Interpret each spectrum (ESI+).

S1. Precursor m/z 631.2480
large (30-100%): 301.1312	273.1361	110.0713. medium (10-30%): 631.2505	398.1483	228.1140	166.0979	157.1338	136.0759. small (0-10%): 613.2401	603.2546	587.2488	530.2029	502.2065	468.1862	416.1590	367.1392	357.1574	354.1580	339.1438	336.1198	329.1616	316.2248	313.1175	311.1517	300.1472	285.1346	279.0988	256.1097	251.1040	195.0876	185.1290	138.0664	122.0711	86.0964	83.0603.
By mass alone: 166.0979 C8H12N3O+, 157.1338 C8H17N2O+, 136.0759 C8H10NO+, 110.0713 C5H8N3+, 86.0964 C5H12N+. Often a marker: 110.0713 (histidine immonium); isomers are possible. Retention 4.0 min.

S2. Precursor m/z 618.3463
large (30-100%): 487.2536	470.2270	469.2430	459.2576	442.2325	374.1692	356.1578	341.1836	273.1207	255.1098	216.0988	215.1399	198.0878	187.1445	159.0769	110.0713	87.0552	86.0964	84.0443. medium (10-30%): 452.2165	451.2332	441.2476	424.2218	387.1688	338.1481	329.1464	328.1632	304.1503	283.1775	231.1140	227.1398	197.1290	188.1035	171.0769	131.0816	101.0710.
By mass alone: 171.0769 C7H11N2O3+, 159.0769 C6H11N2O3+, 131.0816 C5H11N2O2+, 110.0713 C5H8N3+, 101.0710 C4H9N2O+, 87.0552 C3H7N2O+, 86.0964 C5H12N+, 84.0443 C4H6NO+. Often a marker: 110.0713 (histidine immonium), 86.0964 (leucine or isoleucine immonium), 84.0443 (glutamate or glutamine fragment); isomers are possible. Retention 4.0 min.

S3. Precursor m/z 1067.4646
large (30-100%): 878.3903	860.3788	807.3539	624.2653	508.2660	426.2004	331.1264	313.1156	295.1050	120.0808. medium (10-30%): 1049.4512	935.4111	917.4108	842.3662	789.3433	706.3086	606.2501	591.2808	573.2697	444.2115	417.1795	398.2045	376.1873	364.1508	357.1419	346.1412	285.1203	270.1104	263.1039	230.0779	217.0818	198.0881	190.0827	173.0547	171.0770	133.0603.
Neutral losses: H2O to 1049.4512. By mass alone: 171.0770 C7H11N2O3+, 120.0808 C8H10N+. Often a marker: 120.0808 (phenylalanine immonium); isomers are possible. Retention 4.0 min.

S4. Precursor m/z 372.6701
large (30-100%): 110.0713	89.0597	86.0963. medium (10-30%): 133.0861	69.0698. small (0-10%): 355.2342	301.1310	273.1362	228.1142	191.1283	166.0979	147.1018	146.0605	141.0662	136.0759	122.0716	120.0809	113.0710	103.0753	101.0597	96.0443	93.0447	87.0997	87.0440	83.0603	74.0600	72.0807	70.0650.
By mass alone: 147.1018 C7H15O3+, 136.0759 C8H10NO+, 110.0713 C5H8N3+, 89.0597 C4H9O2+, 86.0963 C5H12N+, 74.0600 C3H8NO+, 69.0698 C5H9+. Often a marker: 110.0713 (histidine immonium), 89.0597 (polyethylene glycol unit), 86.0963 (leucine or isoleucine immonium); isomers are possible. Retention 4.0 min.

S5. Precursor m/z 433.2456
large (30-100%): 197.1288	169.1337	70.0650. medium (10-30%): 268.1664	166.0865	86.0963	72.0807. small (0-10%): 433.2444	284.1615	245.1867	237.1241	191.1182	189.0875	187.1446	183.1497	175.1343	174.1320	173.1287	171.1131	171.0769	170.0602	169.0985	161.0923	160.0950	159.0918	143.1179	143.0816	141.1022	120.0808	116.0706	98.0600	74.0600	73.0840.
Likely formula C22H32N4O5 ([M+H]+, ion C22H33N4O5+). Estimated probability 0.81. Retention 3.9 min.
Fragment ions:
m/z 433.2444 precursor
m/z 268.1664 C13H22N3O3+
m/z 245.1867 C12H25N2O3+
m/z 237.1241 C12H17N2O3+
m/z 197.1288 C10H17N2O2+
m/z 173.1287 C8H17N2O2+
m/z 169.1337 C9H17N2O+
m/z 166.0865 C9H12NO2+
m/z 143.1179 C7H15N2O+
m/z 120.0808 C8H10N+
m/z 116.0706 C5H10NO2+
m/z 86.0963 C5H12N+
m/z 72.0807 C4H10N+
m/z 70.0650 C4H8N+
Candidates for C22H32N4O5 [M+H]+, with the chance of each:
0.05 CC(NC(=O)C(NC(=O)C1CCCN1)C(C)C)C(=O)NC(Cc1ccccc1)C(=O)O (in silico)
0.03 COC(=O)CNC(=O)C(Cc1ccccc1)NC(=O)C(NC(=O)C1CCCN1)C(C)C (in silico)
0.03 CC(NC(=O)C(Cc1ccccc1)NC(=O)C(NC(=O)C1CCCN1)C(C)C)C(=O)O (in silico)
0.89 something else

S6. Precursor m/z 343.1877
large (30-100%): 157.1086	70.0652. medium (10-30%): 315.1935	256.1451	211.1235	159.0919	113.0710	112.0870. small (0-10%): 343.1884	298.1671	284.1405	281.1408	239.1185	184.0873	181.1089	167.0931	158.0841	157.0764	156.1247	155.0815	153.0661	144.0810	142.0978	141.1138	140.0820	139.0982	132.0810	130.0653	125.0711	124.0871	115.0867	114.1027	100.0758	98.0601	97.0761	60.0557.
Ion formula probably C17H23N6O2+. Estimated probability 0.52. Retention 4.0 min.
Fragment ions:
m/z 343.1884 precursor
m/z 315.1935 C16H23N6O+ loss of CO
m/z 298.1671 C16H20N5O+ loss of CH3NO
m/z 256.1451 C15H18N3O+ loss of C2H5N3O
m/z 211.1235 C14H15N2+
m/z 159.0919 C10H11N2+
m/z 157.1086 C6H13N4O+
m/z 157.0764 C10H9N2+
m/z 144.0810 C10H10N+
m/z 140.0820 C6H10N3O+
m/z 130.0653 C9H8N+
m/z 125.0711 C6H9N2O+
m/z 115.0867 C5H11N2O+
m/z 114.1027 C5H12N3+
m/z 113.0710 C5H9N2O+
m/z 112.0870 C5H10N3+
m/z 98.0601 C5H8NO+
m/z 97.0761 C5H9N2+
m/z 70.0652 C4H8N+

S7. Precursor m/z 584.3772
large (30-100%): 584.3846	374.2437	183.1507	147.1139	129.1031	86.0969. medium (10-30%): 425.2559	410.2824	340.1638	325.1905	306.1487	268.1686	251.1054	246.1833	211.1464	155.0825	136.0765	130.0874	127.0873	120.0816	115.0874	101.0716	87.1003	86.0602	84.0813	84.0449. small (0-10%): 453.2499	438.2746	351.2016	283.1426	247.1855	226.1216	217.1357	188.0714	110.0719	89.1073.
By mass alone: 101.0716 C4H9N2O+, 89.1073 C4H13N2+, 86.0969 C5H12N+, 86.0602 C4H8NO+, 84.0813 C5H10N+, 84.0449 C4H6NO+. Often a marker: 86.0969 (leucine or isoleucine immonium), 84.0813 (lysine or pipecolate immonium), 84.0449 (glutamate or glutamine fragment); isomers are possible. Retention 4.1 min.

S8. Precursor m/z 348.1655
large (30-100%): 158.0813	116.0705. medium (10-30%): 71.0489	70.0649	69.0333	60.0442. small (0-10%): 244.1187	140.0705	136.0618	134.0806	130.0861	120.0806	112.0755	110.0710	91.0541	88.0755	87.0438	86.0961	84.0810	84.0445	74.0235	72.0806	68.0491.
Ion formula probably C15H26NO8+. Estimated probability 0.55. Retention 4.1 min.
Fragment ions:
m/z 158.0813 C7H12NO3+
m/z 130.0861 C6H12NO2+
m/z 120.0806 C8H10N+
m/z 116.0705 C5H10NO2+
m/z 112.0755 C6H10NO+
m/z 88.0755 C4H10NO+
m/z 87.0438 C4H7O2+
m/z 72.0806 C4H10N+
m/z 71.0489 C4H7O+
m/z 70.0649 C4H8N+
m/z 69.0333 C4H5O+
m/z 60.0442 C2H6NO+

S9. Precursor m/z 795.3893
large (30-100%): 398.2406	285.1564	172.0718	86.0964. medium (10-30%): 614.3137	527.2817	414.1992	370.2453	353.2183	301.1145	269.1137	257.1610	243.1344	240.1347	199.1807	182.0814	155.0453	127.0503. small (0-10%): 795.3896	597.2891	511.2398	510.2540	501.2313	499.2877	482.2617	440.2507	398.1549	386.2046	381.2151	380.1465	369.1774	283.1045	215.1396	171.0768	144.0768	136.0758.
Ion formula probably C35H55N8O13+. This ion alone may not settle the call. Estimated probability 0.71. Retention 4.0 min.
Fragment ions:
m/z 795.3896 precursor
m/z 614.3137 C26H44N7O10+
m/z 501.2313 C20H33N6O9+
m/z 482.2617 C22H36N5O7+
m/z 414.1992 C17H28N5O7+
m/z 398.2406 C18H32N5O5+
m/z 386.2046 C16H28N5O6+
m/z 381.2151 C19H25N8O+
m/z 370.2453 C17H32N5O4+
m/z 301.1145 C11H17N4O6+
m/z 269.1137 C12H17N2O5+
m/z 257.1610 C11H21N4O3+
m/z 243.1344 C11H19N2O4+
m/z 240.1347 C11H18N3O3+
m/z 215.1396 C10H19N2O3+
m/z 199.1807 C11H23N2O+
m/z 182.0814 C9H12NO3+
m/z 172.0718 C6H10N3O3+
m/z 171.0768 C7H11N2O3+
m/z 155.0453 C6H7N2O3+
m/z 144.0768 C5H10N3O2+
m/z 136.0758 C8H10NO+
m/z 127.0503 C5H7N2O2+
m/z 86.0964 C5H12N+

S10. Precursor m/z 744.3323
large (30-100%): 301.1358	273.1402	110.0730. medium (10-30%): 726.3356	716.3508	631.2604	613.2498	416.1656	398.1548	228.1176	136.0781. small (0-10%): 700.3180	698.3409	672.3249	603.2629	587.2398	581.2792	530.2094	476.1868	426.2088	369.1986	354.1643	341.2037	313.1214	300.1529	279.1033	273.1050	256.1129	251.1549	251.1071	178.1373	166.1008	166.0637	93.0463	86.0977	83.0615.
Ion formula probably C33H46N9O11+. Estimated probability 0.56. Retention 4.0 min.
Fragment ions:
m/z 613.2498 C30H37N4O10+
m/z 416.1656 C17H26N3O9+
m/z 301.1358 C8H21N4O8+
m/z 273.1402 C7H21N4O7+

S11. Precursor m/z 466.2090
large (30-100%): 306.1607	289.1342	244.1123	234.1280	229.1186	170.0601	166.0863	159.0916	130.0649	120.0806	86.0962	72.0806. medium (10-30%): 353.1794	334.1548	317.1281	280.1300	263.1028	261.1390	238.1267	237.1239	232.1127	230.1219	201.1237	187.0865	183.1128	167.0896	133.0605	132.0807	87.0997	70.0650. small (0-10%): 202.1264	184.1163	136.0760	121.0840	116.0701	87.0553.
Likely NC(=O)CC(NC(=O)C(Cc1ccccc1)NC(=O)C(N)Cc1c[nH]c2ccccc12)C(=O)O or a close isomer (C24H27N5O5, [M+H]+). Estimated probability 0.73. Retention 4.0 min.
Fragment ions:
m/z 334.1548 C20H20N3O2+
m/z 317.1281 C20H17N2O2+
m/z 306.1607 C19H20N3O+
m/z 289.1342 C19H17N2O+
m/z 280.1300 C13H18N3O4+
m/z 263.1028 C13H15N2O4+
m/z 261.1390 C18H17N2+
m/z 244.1123 C18H14N+
m/z 237.1239 C12H17N2O3+
m/z 234.1280 C17H16N+
m/z 232.1127 C17H14N+
m/z 229.1186 C10H17N2O4+
m/z 201.1237 C9H17N2O3+
m/z 187.0865 C11H11N2O+
m/z 183.1128 C9H15N2O2+
m/z 170.0601 C11H8NO+
m/z 166.0863 C9H12NO2+
m/z 159.0916 C10H11N2+
m/z 136.0760 C8H10NO+
m/z 133.0605 C4H9N2O3+
m/z 132.0807 C9H10N+
m/z 130.0649 C9H8N+
m/z 120.0806 C8H10N+
m/z 116.0701 C5H10NO2+
m/z 87.0553 C3H7N2O+
m/z 86.0962 C5H12N+
m/z 72.0806 C4H10N+
m/z 70.0650 C4H8N+
Candidates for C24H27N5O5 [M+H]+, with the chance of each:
0.73 NC(=O)CC(NC(=O)C(Cc1ccccc1)NC(=O)C(N)Cc1c[nH]c2ccccc12)C(=O)O
0.27 something else

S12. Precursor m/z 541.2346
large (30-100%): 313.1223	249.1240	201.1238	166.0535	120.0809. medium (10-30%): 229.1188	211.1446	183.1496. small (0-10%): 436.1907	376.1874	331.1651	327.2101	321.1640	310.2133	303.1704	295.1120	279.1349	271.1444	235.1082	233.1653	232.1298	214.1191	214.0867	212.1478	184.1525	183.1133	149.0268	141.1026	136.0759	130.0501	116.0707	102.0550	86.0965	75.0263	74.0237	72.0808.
Ion formula probably C24H37N4O8S+. Likely class: Polypeptides. Estimated probability 0.78. Retention 4.1 min.
Fragment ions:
m/z 376.1874 C19H26N3O5+
m/z 310.2133 C16H28N3O3+
m/z 249.1240 C13H17N2O3+
m/z 229.1188 C10H17N2O4+
m/z 211.1446 C11H19N2O2+
m/z 201.1238 C9H17N2O3+
m/z 183.1496 C10H19N2O+
m/z 166.0535 C5H12NO3S+
m/z 149.0268 C5H9O3S+
m/z 136.0759 C8H10NO+
m/z 130.0501 C5H8NO3+
m/z 120.0809 C8H10N+
m/z 86.0965 C5H12N+
m/z 75.0263 C3H7S+
m/z 74.0237 C2H4NO2+
m/z 72.0808 C4H10N+

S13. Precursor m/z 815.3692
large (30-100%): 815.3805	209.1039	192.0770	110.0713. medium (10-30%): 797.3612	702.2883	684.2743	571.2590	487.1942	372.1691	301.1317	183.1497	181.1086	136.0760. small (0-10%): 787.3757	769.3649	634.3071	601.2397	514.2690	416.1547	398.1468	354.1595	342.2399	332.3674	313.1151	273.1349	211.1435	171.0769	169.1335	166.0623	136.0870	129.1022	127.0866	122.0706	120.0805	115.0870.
By mass alone: 171.0769 C7H11N2O3+, 136.0870 C7H10N3+, 136.0760 C8H10NO+, 129.1022 C6H13N2O+, 127.0866 C6H11N2O+, 120.0805 C8H10N+, 110.0713 C5H8N3+. Often a marker: 110.0713 (histidine immonium); isomers are possible. Retention 4.0 min.

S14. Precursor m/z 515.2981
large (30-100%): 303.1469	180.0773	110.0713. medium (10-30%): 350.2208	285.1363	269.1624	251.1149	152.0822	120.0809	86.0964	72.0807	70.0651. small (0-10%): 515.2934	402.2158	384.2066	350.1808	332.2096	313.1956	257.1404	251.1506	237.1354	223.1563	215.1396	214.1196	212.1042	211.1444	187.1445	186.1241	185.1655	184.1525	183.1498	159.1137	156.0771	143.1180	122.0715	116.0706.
Ion formula probably C26H39N6O5+. Likely class: Polypeptides. Estimated probability 0.57. Retention 4.0 min.
Fragment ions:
m/z 515.2934 precursor
m/z 384.2066 C25H26N3O+
m/z 303.1469 C17H21NO4+•
m/z 285.1363 C17H19NO3+•
m/z 269.1624 C14H23NO4+•
m/z 257.1404 C14H17N4O+
m/z 251.1506 C12H19N4O2+
m/z 251.1149 C11H15N4O3+
m/z 237.1354 C11H17N4O2+
m/z 223.1563 C11H19N4O+
m/z 214.1196 C9H16N3O3+
m/z 185.1655 C10H21N2O+
m/z 183.1498 C10H19N2O+
m/z 180.0773 C8H10N3O2+
m/z 156.0771 C6H10N3O2+
m/z 152.0822 C7H10N3O+
m/z 120.0809 C8H10N+
m/z 110.0713 C5H8N3+
m/z 86.0964 C5H12N+
m/z 72.0807 C4H10N+
m/z 70.0651 C4H8N+

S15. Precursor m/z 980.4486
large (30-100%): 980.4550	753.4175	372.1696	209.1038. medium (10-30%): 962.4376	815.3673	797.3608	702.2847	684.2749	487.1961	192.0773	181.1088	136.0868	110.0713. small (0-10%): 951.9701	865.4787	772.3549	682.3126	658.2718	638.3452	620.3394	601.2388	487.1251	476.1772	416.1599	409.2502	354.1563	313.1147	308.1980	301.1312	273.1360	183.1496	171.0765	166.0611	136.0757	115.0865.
Neutral losses: H2O to 962.4376. By mass alone: 171.0765 C7H11N2O3+, 136.0868 C7H10N3+, 136.0757 C8H10NO+, 115.0865 C5H11N2O+, 110.0713 C5H8N3+. Often a marker: 110.0713 (histidine immonium); isomers are possible. Retention 4.0 min.

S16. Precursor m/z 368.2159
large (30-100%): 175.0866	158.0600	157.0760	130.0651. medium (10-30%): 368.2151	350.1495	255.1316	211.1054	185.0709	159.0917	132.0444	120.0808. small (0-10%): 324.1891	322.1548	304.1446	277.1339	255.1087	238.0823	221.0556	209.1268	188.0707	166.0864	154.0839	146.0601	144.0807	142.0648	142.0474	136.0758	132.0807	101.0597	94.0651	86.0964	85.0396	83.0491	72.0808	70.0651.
Likely formula C16H31N3O5 ([M+Na]+, ion C16H31N3NaO5+). This ion alone may not settle the call. Estimated probability 0.88. Retention 3.9 min.
Fragment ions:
m/z 368.2151 precursor
m/z 324.1891 C14H27N3NaO4+ loss of C2H4O
m/z 255.1316 C10H20N2NaO4+
m/z 211.1054 C8H16N2NaO3+
m/z 185.0709 C11H9N2O+
m/z 175.0866 C10H11N2O+
m/z 159.0917 C10H11N2+
m/z 158.0600 C10H8NO+
m/z 157.0760 C10H9N2+
m/z 154.0839 C6H13NNaO2+
m/z 142.0474 C4H9NNaO3+
m/z 132.0444 C8H6NO+
m/z 130.0651 C9H8N+
m/z 120.0808 C8H10N+
m/z 86.0964 C5H12N+

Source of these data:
Source: Burkholderia
MS platform: Orbitrap ID-X
Study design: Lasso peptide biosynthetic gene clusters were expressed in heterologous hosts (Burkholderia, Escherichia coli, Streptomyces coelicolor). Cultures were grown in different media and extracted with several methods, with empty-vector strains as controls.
Genotype: empty vector control
Extract: XAD resin
Method: Orbitrap ID-X LC-MS/MS
Study: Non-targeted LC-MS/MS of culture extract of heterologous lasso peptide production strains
